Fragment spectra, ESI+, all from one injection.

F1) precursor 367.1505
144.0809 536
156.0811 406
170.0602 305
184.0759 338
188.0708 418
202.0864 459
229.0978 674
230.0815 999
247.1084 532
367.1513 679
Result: Tentative formulas, best first: C17H23N2O7+, score 0.87. Top candidate: [M+H]+ of C17H22N2O7. Assuming C17H23N2O7+: peaks explained: 247.1084 C13H15N2O3+, 230.0815 C13H12NO3+, 229.0978 C13H13N2O2+, 202.0864 C12H12NO2+, 188.0708 C11H10NO2+, 184.0759 C12H10NO+, 170.0602 C11H8NO+, 156.0811 C11H10N+, 144.0809 C10H10N+. tR 1.3 min.

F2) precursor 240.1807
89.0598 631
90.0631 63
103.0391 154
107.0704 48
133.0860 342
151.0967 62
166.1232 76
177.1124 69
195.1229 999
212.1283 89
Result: [M+NH4]+ of C10H22O5, probably 3,6,9,12-Tetraoxatetradecan-1-ol, CCOCCOCCOCCOCCO. (p = 0.72). tR 1.4 min.
Possible structures for C10H22O5 [M+NH4]+ (probability): 3,6,9,12-Tetraoxatetradecan-1-ol, CCOCCOCCOCCOCCO (0.72); something else (0.28)
Peaks: 89.0598 = C4H9O2+; 103.0391 = C4H7O3+; 107.0704 = C4H11O3+; 151.0967 = C6H15O4+ (loss of C4H11NO); 177.1124 = C8H17O4+ (loss of C2H9NO); 195.1229 = C8H19O5+ (loss of C2H7N)

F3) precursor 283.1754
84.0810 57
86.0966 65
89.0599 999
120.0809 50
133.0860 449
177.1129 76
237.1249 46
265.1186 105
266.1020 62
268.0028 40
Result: Fragments with one fitting formula: 133.0860 C6H13O3+, 120.0809 C8H10N+, 89.0599 C4H9O2+, 86.0966 C5H12N+, 84.0810 C5H10N+. Commonly read as 133.0860 (polyethylene glycol unit), 89.0599 (polyethylene glycol unit), though other structures fit. Tentative formulas, best first: C12H27O7+, score 0.23. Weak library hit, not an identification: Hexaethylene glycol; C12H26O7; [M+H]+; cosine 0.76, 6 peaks. tR 2.2 min.

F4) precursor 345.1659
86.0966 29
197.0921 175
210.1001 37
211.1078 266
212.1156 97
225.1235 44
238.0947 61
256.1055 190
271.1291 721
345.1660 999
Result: Ion C15H25N2O7+, likely [M+H]+ of C15H24N2O7; structure open. Likely class: Carboxylic acids and derivatives. (p = 0.88). tR 2.1 min.
Peaks: 86.0966 = C5H12N+; 197.0921 = C9H13N2O3+; 211.1078 = C10H15N2O3+; 212.1156 = C10H16N2O3+•; 225.1235 = C11H17N2O3+; 256.1055 = C11H16N2O5+•; 271.1291 = C12H19N2O5+ (loss of C3H6O2); 345.1660 = precursor

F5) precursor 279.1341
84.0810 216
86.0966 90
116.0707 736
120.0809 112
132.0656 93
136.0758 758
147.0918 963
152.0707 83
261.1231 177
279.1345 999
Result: [M+H]+ of C14H18N2O4; a weak lead is tyrosyl-proline, NC(Cc1ccc(O)cc1)C(=O)N1CCCC1C(=O)O or something close to it. (p = 0.69). tR 2.2 min.
Possible structures for C14H18N2O4 [M+H]+ (probability): tyrosyl-proline, NC(Cc1ccc(O)cc1)C(=O)N1CCCC1C(=O)O (0.69); NC(Cc1ccc(O)cc1)C(=O)C1(C(=O)O)CCCN1 (0.03); something else (0.28)
Peaks: 84.0810 = C5H10N+; 86.0966 = C5H12N+; 116.0707 = C5H10NO2+; 120.0809 = C8H10N+; 132.0656 = C5H10NO3+; 136.0758 = C8H10NO+; 147.0918 = C9H11N2+; 152.0707 = C8H10NO2+; 261.1231 = C14H17N2O3+ (loss of H2O); 279.1345 = precursor

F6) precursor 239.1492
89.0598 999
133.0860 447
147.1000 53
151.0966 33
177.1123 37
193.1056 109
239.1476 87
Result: [M+H]+ of C10H22O6, probably pentaethylene glycol, OCCOCCOCCOCCOCCO. (p = 0.89). tR 2.0 min.
Possible structures for C10H22O6 [M+H]+ (probability): pentaethylene glycol, OCCOCCOCCOCCOCCO (0.89); something else (0.11)
Peaks: 89.0598 = C4H9O2+; 133.0860 = C6H13O3+; 239.1476 = precursor

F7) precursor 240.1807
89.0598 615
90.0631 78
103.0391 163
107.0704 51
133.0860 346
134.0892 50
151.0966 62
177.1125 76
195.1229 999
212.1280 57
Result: [M+NH4]+ of C10H22O5, probably 3,6,9,12-Tetraoxatetradecan-1-ol, CCOCCOCCOCCOCCO. Likely class: Organooxygen compounds. (p = 0.72). tR 1.3 min.
Possible structures for C10H22O5 [M+NH4]+ (probability): 3,6,9,12-Tetraoxatetradecan-1-ol, CCOCCOCCOCCOCCO (0.72); something else (0.28)
Peaks: 89.0598 = C4H9O2+; 103.0391 = C4H7O3+; 107.0704 = C4H11O3+; 151.0966 = C6H15O4+ (loss of C4H11NO); 177.1125 = C8H17O4+ (loss of C2H9NO); 195.1229 = C8H19O5+ (loss of C2H7N)

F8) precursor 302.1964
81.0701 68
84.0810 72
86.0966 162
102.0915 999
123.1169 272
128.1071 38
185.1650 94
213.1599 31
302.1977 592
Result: Best ion formula, uncertain: C15H28NO5+. (p = 0.74). tR 2.1 min.
Possible structures for C15H27NO5 [M+H]+ (probability): CC1(C)CC(OC(=O)CCC(=O)O)CC(C)(C)N1CCO (0.12); CCON1C(C)(C)CC(OC(=O)CCC(=O)O)CC1(C)C (0.05); something else (0.83)
Peaks: 81.0701 = C6H9+; 84.0810 = C5H10N+; 86.0966 = C5H12N+; 102.0915 = C5H12NO+; 123.1169 = C9H15+; 302.1977 = precursor

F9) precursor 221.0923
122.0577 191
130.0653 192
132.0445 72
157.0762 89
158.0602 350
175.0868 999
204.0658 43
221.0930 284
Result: [M+H]+ of C11H12N2O3; best candidate, uncertain: Oxindolylalanine, NC(CC1C(=O)Nc2ccccc21)C(=O)O. (p = 0.64). tR 1.7 min.
Possible structures for C11H12N2O3 [M+H]+ (probability): Oxindolylalanine, NC(CC1C(=O)Nc2ccccc21)C(=O)O (0.64); O=C(O)C1CC2c3ccccc3NOC2N1 (0.04); 2-(3-amino-2-oxo-3,4-dihydro-1H-quinolin-4-yl)acetic acid, NC1C(=O)Nc2ccccc2C1CC(=O)O (0.04); O=C(O)C1CC2(O)c3ccccc3NC2N1 (0.03); something else (0.25)
Peaks: 130.0653 = C9H8N+ (loss of C2H5NO3); 132.0445 = C8H6NO+ (loss of C3H7NO2); 157.0762 = C10H9N2+ (loss of CH2O2 + H2O); 158.0602 = C10H8NO+ (loss of CH5NO2); 175.0868 = C10H11N2O+ (loss of CH2O2); 204.0658 = C11H10NO3+ (loss of NH3); 221.0930 = precursor

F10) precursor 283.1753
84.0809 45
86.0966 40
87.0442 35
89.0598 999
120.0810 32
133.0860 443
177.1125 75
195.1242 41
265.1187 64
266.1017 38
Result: [M+H]+ of C12H26O7, probably Hexaethylene glycol, OCCOCCOCCOCCOCCOCCO. This scan alone may not settle the call. (p = 0.73). tR 2.3 min.
Possible structures for C12H26O7 [M+H]+ (probability): Hexaethylene glycol, OCCOCCOCCOCCOCCOCCO (0.73); something else (0.27)
Peaks: 89.0598 = C4H9O2+; 133.0860 = C6H13O3+; 177.1125 = C8H17O4+

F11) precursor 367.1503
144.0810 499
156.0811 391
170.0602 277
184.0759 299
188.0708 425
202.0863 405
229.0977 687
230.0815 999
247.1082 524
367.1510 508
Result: Likely 1-beta-D-Glucopyranosyl-L-tryptophan, NC(Cc1cn(C2OC(CO)C(O)C(O)C2O)c2ccccc12)C(=O)O or a close isomer (C17H22N2O7, [M+H]+). (p = 0.75). tR 1.4 min.
Possible structures for C17H22N2O7 [M+H]+ (probability): Tryptophan 2-C-mannoside, NC(Cc1c(C2OC(CO)C(O)C(O)C2O)[nH]c2ccccc12)C(=O)O (0.30); O=C(O)C1Cc2c([nH]c3ccccc23)C(C(O)C(O)C(O)C(O)CO)N1 (0.12); 1-beta-D-Glucopyranosyl-L-tryptophan, NC(Cc1cn(C2OC(CO)C(O)C(O)C2O)c2ccccc12)C(=O)O (0.10); something else (0.48)
Peaks: 144.0810 = C10H10N+; 156.0811 = C11H10N+; 170.0602 = C11H8NO+; 184.0759 = C12H10NO+; 188.0708 = C11H10NO2+; 202.0863 = C12H12NO2+; 229.0977 = C13H13N2O2+; 230.0815 = C13H12NO3+; 247.1082 = C13H15N2O3+; 367.1510 = precursor

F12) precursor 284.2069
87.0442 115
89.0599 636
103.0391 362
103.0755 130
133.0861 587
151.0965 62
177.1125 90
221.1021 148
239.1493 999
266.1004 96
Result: Ion C12H30NO6+, likely [M+NH4]+ of C12H26O6; structure open. (p = 0.90). tR 1.5 min.
Peaks: 87.0442 = C4H7O2+; 89.0599 = C4H9O2+; 103.0391 = C4H7O3+; 103.0755 = C5H11O2+; 133.0861 = C6H13O3+; 151.0965 = C6H15O4+; 239.1493 = C10H23O6+ (loss of C2H7N)

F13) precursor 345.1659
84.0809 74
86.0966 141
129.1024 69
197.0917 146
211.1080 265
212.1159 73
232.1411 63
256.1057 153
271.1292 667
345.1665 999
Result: Ion C15H25N2O7+, likely [M+H]+ of C15H24N2O7; structure open. (p = 0.83). tR 1.5 min.
Peaks: 84.0809 = C5H10N+; 86.0966 = C5H12N+; 129.1024 = C6H13N2O+; 197.0917 = C9H13N2O3+; 211.1080 = C10H15N2O3+; 212.1159 = C10H16N2O3+•; 256.1057 = C11H16N2O5+•; 271.1292 = C12H19N2O5+ (loss of C3H6O2); 345.1665 = precursor

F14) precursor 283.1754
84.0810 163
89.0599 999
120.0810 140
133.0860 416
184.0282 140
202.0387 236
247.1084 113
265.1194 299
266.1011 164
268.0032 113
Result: Fragments with one fitting formula: 133.0860 C6H13O3+, 120.0810 C8H10N+, 89.0599 C4H9O2+, 84.0810 C5H10N+. Commonly read as 133.0860 (polyethylene glycol unit), 89.0599 (polyethylene glycol unit), 84.0810 (lysine or pipecolate immonium), though other structures fit. tR 1.7 min.

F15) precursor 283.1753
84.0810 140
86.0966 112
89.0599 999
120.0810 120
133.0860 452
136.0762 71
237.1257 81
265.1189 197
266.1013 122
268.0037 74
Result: Fragments with one fitting formula: 136.0762 C8H10NO+, 133.0860 C6H13O3+, 120.0810 C8H10N+, 89.0599 C4H9O2+, 86.0966 C5H12N+, 84.0810 C5H10N+. Commonly read as 133.0860 (polyethylene glycol unit), 89.0599 (polyethylene glycol unit), though other structures fit. tR 2.0 min.

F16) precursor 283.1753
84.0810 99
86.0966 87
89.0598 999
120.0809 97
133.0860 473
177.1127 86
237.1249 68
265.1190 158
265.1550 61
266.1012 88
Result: Fragments with one fitting formula: 133.0860 C6H13O3+, 120.0809 C8H10N+, 89.0598 C4H9O2+, 86.0966 C5H12N+, 84.0810 C5H10N+. Commonly read as 133.0860 (polyethylene glycol unit), 89.0598 (polyethylene glycol unit), though other structures fit. Tentative formulas, best first: C12H27O7+, score 0.30. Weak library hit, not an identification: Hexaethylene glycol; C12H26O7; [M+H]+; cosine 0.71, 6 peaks. tR 2.1 min.

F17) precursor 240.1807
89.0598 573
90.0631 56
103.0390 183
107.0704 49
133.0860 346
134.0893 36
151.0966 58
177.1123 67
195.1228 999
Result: [M+NH4]+ of C10H22O5, probably 3,6,9,12-Tetraoxatetradecan-1-ol, CCOCCOCCOCCOCCO. (p = 0.72). tR 1.8 min.
Possible structures for C10H22O5 [M+NH4]+ (probability): 3,6,9,12-Tetraoxatetradecan-1-ol, CCOCCOCCOCCOCCO (0.72); something else (0.28)
Peaks: 89.0598 = C4H9O2+; 103.0390 = C4H7O3+; 107.0704 = C4H11O3+; 151.0966 = C6H15O4+ (loss of C4H11NO); 177.1123 = C8H17O4+ (loss of C2H9NO); 195.1228 = C8H19O5+ (loss of C2H7N)

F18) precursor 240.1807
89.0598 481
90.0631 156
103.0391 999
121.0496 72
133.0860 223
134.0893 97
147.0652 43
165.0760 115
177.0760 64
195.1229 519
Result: Ion C10H26NO5+, likely [M+NH4]+ of C10H22O5; structure open. (p = 0.81). tR 1.9 min.
Peaks: 89.0598 = C4H9O2+; 103.0391 = C4H7O3+; 121.0496 = C4H9O4+; 195.1229 = C8H19O5+ (loss of C2H7N)

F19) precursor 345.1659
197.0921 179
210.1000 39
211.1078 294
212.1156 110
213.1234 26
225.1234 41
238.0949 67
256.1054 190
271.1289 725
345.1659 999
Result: Ion C15H25N2O7+, likely [M+H]+ of C15H24N2O7; structure open. Likely class: Carboxylic acids and derivatives. (p = 0.88). tR 2.2 min.
Peaks: 197.0921 = C9H13N2O3+; 211.1078 = C10H15N2O3+; 212.1156 = C10H16N2O3+•; 225.1234 = C11H17N2O3+; 256.1054 = C11H16N2O5+•; 271.1289 = C12H19N2O5+ (loss of C3H6O2); 345.1659 = precursor

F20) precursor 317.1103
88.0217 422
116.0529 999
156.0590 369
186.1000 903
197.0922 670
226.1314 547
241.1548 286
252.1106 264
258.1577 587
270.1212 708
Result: Best ion formula, uncertain: C14H18N2NaO5+. Another ion of the same compound would help confirm this. (p = 0.81). tR 1.8 min.
Peaks: 197.0922 = C9H13N2O3+; 252.1106 = C12H16N2O4+•

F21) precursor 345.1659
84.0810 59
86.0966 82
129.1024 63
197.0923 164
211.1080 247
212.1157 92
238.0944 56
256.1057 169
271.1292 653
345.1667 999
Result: Ion C15H25N2O7+, likely [M+H]+ of C15H24N2O7; structure open. (p = 0.86). tR 1.9 min.
Peaks: 84.0810 = C5H10N+; 86.0966 = C5H12N+; 129.1024 = C6H13N2O+; 197.0923 = C9H13N2O3+; 211.1080 = C10H15N2O3+; 212.1157 = C10H16N2O3+•; 256.1057 = C11H16N2O5+•; 271.1292 = C12H19N2O5+ (loss of C3H6O2); 345.1667 = precursor

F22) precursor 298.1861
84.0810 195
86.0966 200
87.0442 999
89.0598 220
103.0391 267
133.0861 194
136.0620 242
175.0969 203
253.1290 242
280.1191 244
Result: Best ion formula, uncertain: C12H28NO7+. (p = 0.76). tR 2.4 min.
Peaks: 84.0810 = C5H10N+; 86.0966 = C5H12N+; 87.0442 = C4H7O2+; 89.0598 = C4H9O2+; 103.0391 = C4H7O3+; 133.0861 = C6H13O3+; 253.1290 = C10H21O7+ (loss of C2H7N)

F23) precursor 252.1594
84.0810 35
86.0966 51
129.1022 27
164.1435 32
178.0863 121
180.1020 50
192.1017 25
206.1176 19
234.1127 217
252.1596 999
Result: Best ion formula, uncertain: C14H22NO3+. (p = 0.54). tR 2.1 min.
Peaks: 84.0810 = C5H10N+; 86.0966 = C5H12N+; 164.1435 = C11H18N+ (loss of C3H4O3); 178.0863 = C10H12NO2+ (loss of C4H10O); 180.1020 = C10H14NO2+ (loss of C4H8O); 192.1017 = C11H14NO2+ (loss of C3H8O); 206.1176 = C12H16NO2+ (loss of C2H6O); 252.1596 = precursor

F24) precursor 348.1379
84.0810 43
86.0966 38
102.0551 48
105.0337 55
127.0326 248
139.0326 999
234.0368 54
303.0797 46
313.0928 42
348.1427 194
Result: Tentative formulas, best first: C17H22N3O3S+, score 0.83. Top candidate: [M+H]+ of C17H21N3O3S. Assuming C17H22N3O3S+: peaks explained: 303.0797 C15H15N2O3S+, 234.0368 C15H8NS+, 139.0326 C6H7N2S+, 127.0326 C5H7N2S+, 105.0337 C7H5O+, 102.0551 C4H8NO2+, 84.0810 C5H10N+. tR 2.2 min.

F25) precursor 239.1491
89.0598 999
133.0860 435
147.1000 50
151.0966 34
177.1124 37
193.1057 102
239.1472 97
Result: [M+H]+ of C10H22O6, probably pentaethylene glycol, OCCOCCOCCOCCOCCO. (p = 0.84). tR 1.9 min.
Possible structures for C10H22O6 [M+H]+ (probability): pentaethylene glycol, OCCOCCOCCOCCOCCO (0.84); something else (0.16)
Peaks: 89.0598 = C4H9O2+; 133.0860 = C6H13O3+; 239.1472 = precursor

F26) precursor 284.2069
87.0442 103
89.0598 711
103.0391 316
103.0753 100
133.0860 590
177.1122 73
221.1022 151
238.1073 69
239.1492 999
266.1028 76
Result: Ion C12H30NO6+, likely [M+NH4]+ of C12H26O6; structure open. (p = 0.90). tR 1.6 min.
Peaks: 87.0442 = C4H7O2+; 89.0598 = C4H9O2+; 103.0391 = C4H7O3+; 103.0753 = C5H11O2+; 133.0860 = C6H13O3+; 239.1492 = C10H23O6+ (loss of C2H7N)

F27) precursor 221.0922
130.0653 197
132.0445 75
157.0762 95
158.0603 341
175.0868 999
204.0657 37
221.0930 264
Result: [M+H]+ of C11H12N2O3; best candidate, uncertain: Oxindolylalanine, NC(CC1C(=O)Nc2ccccc21)C(=O)O. Likely class: Indoles and derivatives. (p = 0.64). tR 1.9 min.
Possible structures for C11H12N2O3 [M+H]+ (probability): Oxindolylalanine, NC(CC1C(=O)Nc2ccccc21)C(=O)O (0.64); O=C(O)C1CC2c3ccccc3NOC2N1 (0.04); 2-(3-amino-2-oxo-3,4-dihydro-1H-quinolin-4-yl)acetic acid, NC1C(=O)Nc2ccccc2C1CC(=O)O (0.04); O=C(O)C1CC2(O)c3ccccc3NC2N1 (0.03); something else (0.25)
Peaks: 130.0653 = C9H8N+ (loss of C2H5NO3); 132.0445 = C8H6NO+ (loss of C3H7NO2); 157.0762 = C10H9N2+ (loss of CH2O2 + H2O); 158.0603 = C10H8NO+ (loss of CH5NO2); 175.0868 = C10H11N2O+ (loss of CH2O2); 221.0930 = precursor

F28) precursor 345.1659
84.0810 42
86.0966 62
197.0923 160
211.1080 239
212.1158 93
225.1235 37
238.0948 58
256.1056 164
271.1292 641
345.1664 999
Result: Ion C15H25N2O7+, likely [M+H]+ of C15H24N2O7; structure open. Likely class: Carboxylic acids and derivatives. (p = 0.87). tR 2.0 min.
Peaks: 84.0810 = C5H10N+; 86.0966 = C5H12N+; 197.0923 = C9H13N2O3+; 211.1080 = C10H15N2O3+; 212.1158 = C10H16N2O3+•; 225.1235 = C11H17N2O3+; 256.1056 = C11H16N2O5+•; 271.1292 = C12H19N2O5+ (loss of C3H6O2); 345.1664 = precursor

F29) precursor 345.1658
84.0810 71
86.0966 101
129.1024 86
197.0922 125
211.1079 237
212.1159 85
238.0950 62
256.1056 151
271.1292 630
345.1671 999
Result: Ion C15H25N2O7+, likely [M+H]+ of C15H24N2O7; structure open. (p = 0.84). tR 1.7 min.
Peaks: 84.0810 = C5H10N+; 86.0966 = C5H12N+; 129.1024 = C6H13N2O+; 197.0922 = C9H13N2O3+; 211.1079 = C10H15N2O3+; 212.1159 = C10H16N2O3+•; 256.1056 = C11H16N2O5+•; 271.1292 = C12H19N2O5+ (loss of C3H6O2); 345.1671 = precursor

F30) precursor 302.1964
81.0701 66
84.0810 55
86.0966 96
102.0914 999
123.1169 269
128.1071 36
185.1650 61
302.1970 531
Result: [M+H]+ of C15H27NO5; a weak lead is CC1(C)CC(OC(=O)CCC(=O)O)CC(C)(C)N1CCO or something close to it. (p = 0.52). tR 2.2 min.
Possible structures for C15H27NO5 [M+H]+ (probability): CC1(C)CC(OC(=O)CCC(=O)O)CC(C)(C)N1CCO (0.33); CC1(C)CC(O)CC(C)(C)N1CCOC(=O)CCC(=O)O (0.07); CCON1C(C)(C)CC(OC(=O)CCC(=O)O)CC1(C)C (0.03); something else (0.57)
Peaks: 81.0701 = C6H9+; 84.0810 = C5H10N+; 86.0966 = C5H12N+; 102.0914 = C5H12NO+; 123.1169 = C9H15+; 302.1970 = precursor

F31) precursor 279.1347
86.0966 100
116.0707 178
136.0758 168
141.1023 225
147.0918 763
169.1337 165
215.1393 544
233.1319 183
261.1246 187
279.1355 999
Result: Ion C14H19N2O4+, likely [M+H]+ of C14H18N2O4; structure open. (p = 0.76). tR 2.0 min.
Peaks: 86.0966 = C5H12N+; 116.0707 = C5H10NO2+; 136.0758 = C8H10NO+; 141.1023 = C7H13N2O+; 147.0918 = C9H11N2+; 279.1355 = precursor

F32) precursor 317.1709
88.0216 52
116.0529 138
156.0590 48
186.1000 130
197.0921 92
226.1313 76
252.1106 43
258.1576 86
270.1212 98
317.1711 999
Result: Ion C14H25N2O6+, likely [M+H]+ of C14H24N2O6; structure open. (p = 0.98). tR 1.8 min.
Peaks: 197.0921 = C9H13N2O3+; 226.1313 = C11H18N2O3+•; 252.1106 = C12H16N2O4+•; 270.1212 = C12H18N2O5+•; 317.1711 = precursor

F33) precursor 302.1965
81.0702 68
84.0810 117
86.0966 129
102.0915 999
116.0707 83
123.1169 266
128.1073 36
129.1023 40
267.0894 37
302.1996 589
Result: Tentative formulas, best first: C15H28NO5+, score 0.73. Top candidate: [M+H]+ of C15H27NO5. Assuming C15H28NO5+: peaks explained: 123.1169 C9H15+, 116.0707 C5H10NO2+, 102.0915 C5H12NO+, 86.0966 C5H12N+, 84.0810 C5H10N+, 81.0702 C6H9+. tR 1.4 min.

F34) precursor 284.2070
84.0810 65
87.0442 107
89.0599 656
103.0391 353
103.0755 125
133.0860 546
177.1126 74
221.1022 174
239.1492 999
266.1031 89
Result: Ion C12H30NO6+, likely [M+NH4]+ of C12H26O6; structure open. (p = 0.90). tR 1.4 min.
Peaks: 87.0442 = C4H7O2+; 89.0599 = C4H9O2+; 103.0391 = C4H7O3+; 103.0755 = C5H11O2+; 133.0860 = C6H13O3+; 239.1492 = C10H23O6+ (loss of C2H7N)

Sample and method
Source given for the study: environmental samples
Mass spectrometer: Q Exactive
Study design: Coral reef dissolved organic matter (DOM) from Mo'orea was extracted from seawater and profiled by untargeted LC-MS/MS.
Method: Q Exactive LC-MS/MS, PPL extract
Setting: coral reef, Mo'orea
Material: seawater DOM (PPL extract)
Title: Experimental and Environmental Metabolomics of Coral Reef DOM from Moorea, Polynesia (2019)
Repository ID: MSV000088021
